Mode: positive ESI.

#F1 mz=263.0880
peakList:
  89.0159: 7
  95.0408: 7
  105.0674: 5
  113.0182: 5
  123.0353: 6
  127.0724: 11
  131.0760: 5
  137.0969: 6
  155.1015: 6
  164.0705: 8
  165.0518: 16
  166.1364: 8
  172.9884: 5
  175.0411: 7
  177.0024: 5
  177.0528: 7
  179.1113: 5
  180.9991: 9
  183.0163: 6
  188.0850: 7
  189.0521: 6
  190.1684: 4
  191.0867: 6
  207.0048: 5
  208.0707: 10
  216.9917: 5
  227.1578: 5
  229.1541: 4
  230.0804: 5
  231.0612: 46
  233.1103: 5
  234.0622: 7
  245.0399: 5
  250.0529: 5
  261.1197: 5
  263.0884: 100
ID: Losses from the precursor: CH4O to 231.0612. By mass alone: 137.0969 C9H13O+. Formula: undetermined. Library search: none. Observed at 181 s.

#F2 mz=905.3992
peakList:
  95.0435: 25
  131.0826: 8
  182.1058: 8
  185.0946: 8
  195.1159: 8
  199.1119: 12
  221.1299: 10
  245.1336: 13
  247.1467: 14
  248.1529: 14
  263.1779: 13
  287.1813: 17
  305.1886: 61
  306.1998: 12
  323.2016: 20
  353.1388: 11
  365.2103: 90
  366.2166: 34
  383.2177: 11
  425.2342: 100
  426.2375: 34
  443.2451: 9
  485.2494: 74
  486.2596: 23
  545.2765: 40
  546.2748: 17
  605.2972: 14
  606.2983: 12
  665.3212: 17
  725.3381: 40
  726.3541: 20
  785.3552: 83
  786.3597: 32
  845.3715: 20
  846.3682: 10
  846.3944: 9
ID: Losses from the precursor: C2H4O2 to 845.3715, C6H12O6 to 725.3381. Formula: undetermined. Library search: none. Observed at 240 s.

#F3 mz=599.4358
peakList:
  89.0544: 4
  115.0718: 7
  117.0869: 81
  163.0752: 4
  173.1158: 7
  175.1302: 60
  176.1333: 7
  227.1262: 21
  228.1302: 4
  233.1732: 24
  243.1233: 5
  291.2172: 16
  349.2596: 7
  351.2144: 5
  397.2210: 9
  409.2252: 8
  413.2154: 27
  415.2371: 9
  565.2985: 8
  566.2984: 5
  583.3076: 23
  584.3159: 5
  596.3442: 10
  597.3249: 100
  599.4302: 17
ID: Composition C30H63O11+; not identified further. Some main peaks are unassigned, so the spectrum may be mixed. Observed at 235 s.

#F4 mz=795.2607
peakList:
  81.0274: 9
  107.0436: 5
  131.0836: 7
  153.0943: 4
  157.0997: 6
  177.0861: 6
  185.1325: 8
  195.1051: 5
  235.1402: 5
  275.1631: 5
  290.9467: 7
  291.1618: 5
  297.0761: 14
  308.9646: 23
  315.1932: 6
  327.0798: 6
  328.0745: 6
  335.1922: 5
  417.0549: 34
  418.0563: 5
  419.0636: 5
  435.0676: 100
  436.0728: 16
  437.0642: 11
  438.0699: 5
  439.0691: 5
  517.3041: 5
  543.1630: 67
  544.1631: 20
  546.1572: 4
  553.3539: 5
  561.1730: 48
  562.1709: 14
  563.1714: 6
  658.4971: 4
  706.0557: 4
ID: Tentative composition C42H44NaO14+. This ion alone may not settle the call. Estimated probability 0.63. Observed at 192 s.
Annotated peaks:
m/z 177.0861 C9H14NaO2+
m/z 185.1325 C14H17+

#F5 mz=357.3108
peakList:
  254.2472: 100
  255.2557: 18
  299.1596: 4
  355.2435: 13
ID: Tentative composition C20H41N2O3+. Estimated probability 0.57. Observed at 228 s.
Annotated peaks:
m/z 254.2472 C16H32NO+

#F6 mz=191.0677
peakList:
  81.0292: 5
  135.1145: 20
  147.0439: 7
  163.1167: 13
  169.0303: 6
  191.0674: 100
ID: Tentative composition C9H12NaO3+. Observed at 240 s.

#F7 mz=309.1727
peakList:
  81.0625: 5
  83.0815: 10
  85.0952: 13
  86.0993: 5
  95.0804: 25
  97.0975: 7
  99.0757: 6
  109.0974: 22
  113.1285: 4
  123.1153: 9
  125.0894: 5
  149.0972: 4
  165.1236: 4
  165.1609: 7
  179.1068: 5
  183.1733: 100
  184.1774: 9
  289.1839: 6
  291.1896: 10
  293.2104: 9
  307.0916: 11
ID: Tentative composition C14H29O5S+. Estimated probability 0.55. Observed at 237 s.
Ranked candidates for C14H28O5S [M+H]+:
2-dodecanoyloxyethanesulfonic acid, CCCCCCCCCCCC(=O)OCCS(=O)(=O)O: 0.32
something else: 0.68
Annotated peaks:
m/z 123.1153 C9H15+
m/z 149.0972 C7H17OS+
m/z 179.1068 C11H15O2+
m/z 183.1733 C12H23O+

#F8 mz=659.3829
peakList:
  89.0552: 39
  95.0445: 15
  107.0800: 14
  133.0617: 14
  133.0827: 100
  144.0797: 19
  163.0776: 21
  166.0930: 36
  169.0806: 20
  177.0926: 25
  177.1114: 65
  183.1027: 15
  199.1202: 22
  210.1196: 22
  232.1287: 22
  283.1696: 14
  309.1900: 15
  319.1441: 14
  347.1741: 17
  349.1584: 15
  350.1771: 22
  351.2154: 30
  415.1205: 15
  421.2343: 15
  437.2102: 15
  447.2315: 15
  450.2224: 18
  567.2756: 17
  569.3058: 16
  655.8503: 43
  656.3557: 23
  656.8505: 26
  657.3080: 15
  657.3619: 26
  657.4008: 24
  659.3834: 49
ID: By mass alone: 107.0800 C3H11N2O2+. Formula: undetermined. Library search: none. Observed at 183 s.

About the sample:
Organism or sample type: Homo sapiens
MS platform: maXis
Sample: material: skin; clinical group: healthy
Dataset: DrugMetabolism
MassIVE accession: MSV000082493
